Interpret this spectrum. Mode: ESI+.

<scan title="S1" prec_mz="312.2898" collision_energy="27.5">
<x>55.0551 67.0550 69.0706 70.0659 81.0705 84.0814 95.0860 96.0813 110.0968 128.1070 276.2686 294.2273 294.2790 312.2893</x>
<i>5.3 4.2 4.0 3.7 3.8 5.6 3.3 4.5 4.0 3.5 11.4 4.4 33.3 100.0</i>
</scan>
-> Likely formula C19H37NO2 ([M+H]+, ion C19H38NO2+).
Assigned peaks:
  312.2893: C19H38NO2+ (precursor)
  294.2790: C19H36NO+ (H2O lost)
  276.2686: C19H34N+ (2 H2O lost)
  128.1070: C7H14NO+
  110.0968: C7H12N+
  96.0813: C6H10N+
  95.0860: C7H11+
  84.0814: C5H10N+
  81.0705: C6H9+
  70.0659: C4H8N+
  69.0706: C5H9+
  67.0550: C5H7+
  55.0551: C4H7+

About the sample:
Source given for the study: Pinellia ternata
Mass spectrometer: Q Exactive
Study: Reference metabolome of Pinellia ternata, several tissues, redundant spectra removed
